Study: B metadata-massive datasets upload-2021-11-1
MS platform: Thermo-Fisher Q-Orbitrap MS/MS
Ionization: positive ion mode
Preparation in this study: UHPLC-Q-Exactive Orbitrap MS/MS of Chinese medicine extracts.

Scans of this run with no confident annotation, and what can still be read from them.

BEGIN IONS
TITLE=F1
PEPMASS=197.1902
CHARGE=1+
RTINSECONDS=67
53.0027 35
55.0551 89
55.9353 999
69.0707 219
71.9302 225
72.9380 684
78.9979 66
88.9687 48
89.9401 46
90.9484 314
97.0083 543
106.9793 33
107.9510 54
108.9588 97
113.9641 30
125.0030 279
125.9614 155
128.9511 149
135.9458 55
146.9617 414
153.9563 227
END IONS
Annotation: Ion formula probably C13H25O+. The call may need more than this one scan. Much of the strong signal is not assigned to this ion.

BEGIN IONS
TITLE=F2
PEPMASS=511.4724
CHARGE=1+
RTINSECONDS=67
53.0028 74 C3HO+
55.0551 472 C4H7+
57.0708 999 C4H9+
59.0498 61 C3H7O+
71.0863 440 C5H11+
78.9200 50
83.0495 100 C5H7O+
85.1016 100 C6H13+
91.8576 57
101.0600 371 C5H9O2+
129.0544 88 C6H9O3+
158.8370 50
184.1579 58
254.1671 64
268.0268 65
END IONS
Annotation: Ion formula probably C32H63O4+. Class: Fatty Acyls. Estimated probability 0.75.

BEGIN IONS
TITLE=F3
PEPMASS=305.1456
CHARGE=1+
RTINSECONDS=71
55.0547 41 C4H7+
60.0565 55
61.0292 120 C2H5O2+
70.0659 999 C4H8N+
71.0134 106 C3H3O2+
71.0499 103 C4H7O+
72.0815 93 C4H10N+
98.0603 27
103.0392 45 C4H7O3+
112.0872 70 C5H10N3+
113.0238 55 C5H5O3+
115.0868 49 C5H11N2O+
116.0708 100 C5H10NO2+
130.0980 31
148.0605 31
158.0925 65 C6H12N3O2+
175.1192 49 C6H15N4O2+
246.0975 57 C10H16NO6+ loss of CH5N3
END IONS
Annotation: Ion formula probably C11H21N4O6+. Estimated probability 0.69.

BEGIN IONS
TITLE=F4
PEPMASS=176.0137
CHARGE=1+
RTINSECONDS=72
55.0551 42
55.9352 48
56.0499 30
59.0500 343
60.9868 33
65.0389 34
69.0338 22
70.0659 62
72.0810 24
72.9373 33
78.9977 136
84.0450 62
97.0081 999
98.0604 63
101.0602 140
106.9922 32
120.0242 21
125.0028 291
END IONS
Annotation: Low-mass fragments fit 84.0450 C4H6NO+.

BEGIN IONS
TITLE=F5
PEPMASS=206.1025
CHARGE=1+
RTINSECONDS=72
53.0391 38
55.0548 52 C4H7+
56.0500 81 C3H6N+
59.0500 999 C3H7O+
60.0448 51 C2H6NO+
65.0389 211 C5H5+
67.0546 44 C5H7+
69.0339 36
79.0546 63 C6H7+
81.0700 62 C6H9+
83.0496 50 C5H7O+
86.1159 39
91.0544 82 C7H7+
91.8583 47
95.0852 43 C7H11+
97.0080 98
98.0608 38
101.0602 645 C5H9O2+
103.0767 43
128.0706 88 C6H10NO2+ loss of C2H6O3
149.0235 222
191.9855 43
END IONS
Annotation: Ion formula probably C8H16NO5+. Estimated probability 0.79.

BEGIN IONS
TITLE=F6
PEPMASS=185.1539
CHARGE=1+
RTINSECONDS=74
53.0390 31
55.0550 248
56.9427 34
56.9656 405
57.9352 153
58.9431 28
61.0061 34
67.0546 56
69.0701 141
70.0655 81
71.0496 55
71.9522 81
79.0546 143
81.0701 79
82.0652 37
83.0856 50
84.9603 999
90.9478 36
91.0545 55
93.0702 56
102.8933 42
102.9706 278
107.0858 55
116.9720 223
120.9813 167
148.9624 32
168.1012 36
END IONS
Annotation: Ion C11H21O2+, likely [M+H]+ of C11H20O2; structure open. Much of the strong signal is not assigned to this ion.

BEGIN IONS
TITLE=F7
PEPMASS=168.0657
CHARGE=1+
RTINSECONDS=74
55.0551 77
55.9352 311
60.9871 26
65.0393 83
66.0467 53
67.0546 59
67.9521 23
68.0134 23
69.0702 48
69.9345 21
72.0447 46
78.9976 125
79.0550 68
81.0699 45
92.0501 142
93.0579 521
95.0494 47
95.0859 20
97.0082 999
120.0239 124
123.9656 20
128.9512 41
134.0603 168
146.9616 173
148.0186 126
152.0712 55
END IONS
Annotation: Ion C8H10NO3+, likely [M+H]+ of C8H9NO3; structure open.

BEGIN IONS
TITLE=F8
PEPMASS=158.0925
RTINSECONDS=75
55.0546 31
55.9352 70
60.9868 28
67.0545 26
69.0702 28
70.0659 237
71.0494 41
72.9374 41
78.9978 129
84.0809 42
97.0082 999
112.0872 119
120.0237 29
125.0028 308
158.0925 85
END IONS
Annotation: Ion formula probably C6H12N3O2+. The call may need more than this one scan. Much of the strong signal is not assigned to this ion.

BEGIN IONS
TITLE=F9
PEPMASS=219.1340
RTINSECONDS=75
56.0502 36
59.0500 133 C3H7O+
65.0390 20
67.0551 154 C5H7+
68.0502 999 C4H6N+
69.0342 130 C4H5O+
69.0536 114
69.0706 238 C5H9+
70.0658 210 C4H8N+
71.0690 20
74.0239 80 C2H4NO2+
79.0545 30
80.0496 56 C5H6N+
82.0654 45 C5H8N+
84.0814 21
86.0971 674 C5H12N+
91.0544 55 C7H7+
93.0704 22
94.0652 52 C6H8N+
95.0498 121 C6H7O+
101.0602 248 C5H9O2+
112.0761 446 C6H10NO+
113.0793 70
114.0553 278 C5H8NO2+
140.0709 53 C7H10NO2+ loss of C2H9NO2
172.0970 485 C8H14NO3+ loss of CH5NO
173.1008 95
END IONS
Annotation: Ion formula probably C9H19N2O4+. Estimated probability 0.87.

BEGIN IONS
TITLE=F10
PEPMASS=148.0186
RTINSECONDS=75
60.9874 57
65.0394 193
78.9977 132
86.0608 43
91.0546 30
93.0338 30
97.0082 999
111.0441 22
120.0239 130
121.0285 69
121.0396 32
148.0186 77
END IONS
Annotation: Ion formula probably C11H2N+. May be an in-source fragment.

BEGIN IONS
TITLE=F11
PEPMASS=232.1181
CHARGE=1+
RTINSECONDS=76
55.0547 44 C4H7+
56.0503 321 C3H6N+
56.9654 83
57.0341 62 C3H5O+
59.0495 181 C3H7O+
68.0499 86 C4H6N+
69.0339 71 C4H5O+
70.0660 275 C4H8N+
71.0495 64 C4H7O+
79.0545 78 C6H7+
82.0656 55 C5H8N+
84.0451 999 C4H6NO+
84.0809 38
85.0288 50 C4H5O2+
86.0604 50 C4H8NO+
87.0442 43 C4H7O2+
91.0546 66 C7H7+
96.9524 35
97.0076 42
100.0397 51 C4H6NO2+
101.0600 94 C5H9O2+
116.0707 355 C5H10NO2+
117.0548 187 C5H9O3+
128.0708 91 C6H10NO2+
130.0502 224 C5H8NO3+
162.0762 184 C6H12NO4+ loss of C4H6O
188.0916 44 C8H14NO4+ loss of C2H4O
232.1174 45 C10H18NO5+ (precursor)
END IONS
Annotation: Ion C10H18NO5+, likely [M+H]+ of C10H17NO5; structure open. Class: Carboxylic acids and derivatives. Estimated probability 0.82.
Ranked candidates for C10H17NO5 [M+H]+: 0.25 aminoadipic-acid-C4:0, CCCC(=O)NC(CCCC(=O)O)C(=O)O | 0.75 something else

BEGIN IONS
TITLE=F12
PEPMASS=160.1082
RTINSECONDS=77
55.0551 488 C4H7+
55.9349 31
56.0504 145 C3H6N+
56.9426 22
59.0499 129 C3H7O+
60.0564 113
70.0656 24
71.0496 21
72.0813 57 C4H10N+ loss of C2H4N2O2
72.9375 61
78.9972 79
82.0659 120 C5H8N+ loss of CH6N2O2
83.0496 148 C5H7O+ loss of CH7N3O
90.9477 27
91.0546 33
97.0082 429
100.0763 491 C5H10NO+ loss of CH4N2O
101.0601 345 C5H9O2+ loss of CH5N3
115.0545 22
118.0868 23
138.0343 999
160.1082 360 C6H14N3O2+ (precursor)
END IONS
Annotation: Ion C6H14N3O2+, likely [M+H]+ of C6H13N3O2; structure open. Estimated probability 0.91.
Ranked candidates for C6H13N3O2 [M+H]+: 0.29 delta-guanidinovaleric acid, N=C(N)NCCCCC(=O)O | 0.71 something else

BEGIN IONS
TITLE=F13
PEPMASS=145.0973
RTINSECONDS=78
55.0551 96 C4H7+ loss of C2H6N2O2
59.0500 999 C3H7O+ loss of C3H6N2O
69.0339 60 C4H5O+ loss of C2H8N2O
70.0660 117 C4H8N+ loss of C2H5NO2
72.0811 52 C4H10N+ loss of C2H3NO2
82.0654 23
84.0815 312 C5H10N+ loss of CH3NO2
86.0608 278 C4H8NO+ loss of C2H5NO
97.0082 154
98.0968 36
99.0919 53 C5H11N2+ loss of CH2O2
101.0603 718 C5H9O2+ loss of CH4N2
113.0712 63 C5H9N2O+ loss of CH4O
120.0240 23
145.0973 84 C6H13N2O2+ (precursor)
END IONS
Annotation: Ion C6H13N2O2+, likely [M+H]+ of C6H12N2O2; structure open. Estimated probability 0.84.

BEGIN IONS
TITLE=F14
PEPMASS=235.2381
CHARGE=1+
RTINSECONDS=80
55.0547 30
57.0703 115 C4H9+
58.0657 26
67.0546 38
81.0449 27
81.0702 32
86.0971 999 C5H12N+
91.0546 80
93.0700 30
95.0859 45 C7H11+
101.1200 49
118.0868 37
118.1230 443 C6H16NO+
179.1069 48
END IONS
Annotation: Ion formula probably C12H31N2O2+. Estimated probability 0.58.
Ranked candidates for C6H15NO [2M+H]+: 0.30 N,N-diethylethanamine oxide, CC[N+]([O-])(CC)CC | 0.70 something else

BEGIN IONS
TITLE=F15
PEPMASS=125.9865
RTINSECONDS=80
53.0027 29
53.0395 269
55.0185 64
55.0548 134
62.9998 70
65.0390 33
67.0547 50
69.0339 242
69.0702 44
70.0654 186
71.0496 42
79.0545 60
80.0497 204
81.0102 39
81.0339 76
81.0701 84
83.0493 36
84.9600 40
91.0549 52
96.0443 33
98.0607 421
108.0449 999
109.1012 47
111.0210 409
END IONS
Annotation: No annotation.

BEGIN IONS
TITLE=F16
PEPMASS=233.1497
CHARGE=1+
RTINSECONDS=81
54.0378 24
55.0547 95 C4H7+
56.0499 133 C3H6N+
57.0579 39
58.0655 126 C3H8N+
67.0047 20
69.0707 280 C5H9+
81.0701 25
84.0450 313 C4H6NO+
84.0810 97 C5H10N+
86.0971 999 C5H12N+
91.0543 33
97.0078 130
101.0602 28
102.0546 25
130.0867 33
136.9307 22
163.0189 35
223.7645 23
END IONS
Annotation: Ion C10H21N2O4+, likely [M+H]+ of C10H20N2O4; structure open. Class: Carboxylic acids and derivatives. Estimated probability 0.94.
Ranked candidates for C10H20N2O4 [M+H]+: 0.26 Ile-Thr, CCC(C)C(N)C(=O)NC(C(=O)O)C(C)O | 0.03 CCC(C)C(N)C(=O)OC(C)C(N)C(=O)O | 0.71 something else

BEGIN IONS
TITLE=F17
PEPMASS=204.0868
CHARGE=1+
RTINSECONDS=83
56.0503 62 C3H6N+
56.9656 68
65.0394 49 C5H5+
68.0503 580 C4H6N+
69.0580 328
70.0654 92 C4H8N+
73.0292 106 C3H5O2+
80.0502 153 C5H6N+
82.0658 137 C5H8N+
86.0606 55 C4H8NO+
94.0656 69 C6H8N+
96.0813 539 C6H10N+
97.0843 67
98.0606 233 C5H8NO+
112.0761 46 C6H10NO+ loss of C2H4O4
113.0477 124
114.0556 114 C5H8NO2+ loss of C3H6O3
115.0635 110
124.0760 510 C7H10NO+ loss of CH4O4
125.0796 62
126.0554 51 C6H8NO2+ loss of C2H6O3
140.0707 175 C7H10NO2+ loss of CH2O2 + H2O
141.0787 345
142.0866 999 C7H12NO2+ loss of CH2O3
143.0900 164
158.0814 48 C7H12NO3+ loss of CH2O2
169.0735 168 C8H11NO3+•
204.0868 702 C8H14NO5+ (precursor)
END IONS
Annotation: Ion C8H14NO5+, likely [M+H]+ of C8H13NO5; structure open. Estimated probability 0.75.

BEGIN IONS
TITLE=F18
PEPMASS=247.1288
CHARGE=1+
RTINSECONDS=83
53.0027 21
55.0550 155 C4H7+
55.9349 28
56.0499 117 C3H6N+
67.0546 35
69.0343 220 C4H5O+
69.0707 185 C5H9+
70.0659 999 C4H8N+
71.0691 67
72.0810 100 C4H10N+
72.9376 22
79.0544 26
81.0338 31
82.0655 35
84.0815 294 C5H10N+
86.0607 219 C4H8NO+
86.0972 446 C5H12N+
95.0498 26
97.0288 149 C5H5O2+
98.0605 268 C5H8NO+
109.0286 40
110.0600 33
130.0865 143 C6H12NO2+
182.0816 33
186.9474 26
194.0816 118 C10H12NO3+ loss of 2 H2O + NH3
END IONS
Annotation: Ion C10H19N2O5+, likely [M+H]+ of C10H18N2O5; structure open. Estimated probability 0.79.
Ranked candidates for C10H18N2O5 [M+H]+: 0.07 O=C1NCCCCN1C1OC(CO)C(O)C1O | 0.04 Ile-Asp, CCC(C)C(N)C(=O)NC(CC(=O)O)C(=O)O | 0.89 something else

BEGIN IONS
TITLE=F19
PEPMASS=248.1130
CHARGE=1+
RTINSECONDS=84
53.0027 141 C3HO+
53.0392 87 C4H5+
55.0547 136 C4H7+
56.0501 47 C3H6N+
67.0548 44 C5H7+
68.0500 35
69.0343 776 C4H5O+
70.0659 658 C4H8N+
81.0341 240 C5H5O+
82.0657 50 C5H8N+
84.0814 269 C5H10N+
86.0607 999 C4H8NO+
86.0969 98 C5H12N+
97.0289 676 C5H5O2+
98.0325 41
98.0606 967 C5H8NO+
105.0704 43 C8H9+
109.0288 303 C6H5O2+
110.0605 253 C6H8NO+
130.0865 110 C6H12NO2+
131.9743 44
182.0817 36
186.9489 53
194.0813 645 C10H12NO3+ loss of 3 H2O
195.0839 36
196.9327 44
204.0868 133 C8H14NO5+ loss of C2H4O
212.0914 54 C10H14NO4+ loss of 2 H2O
END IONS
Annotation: Ion C10H18NO6+, likely [M+H]+ of C10H17NO6; structure open. Estimated probability 0.88.
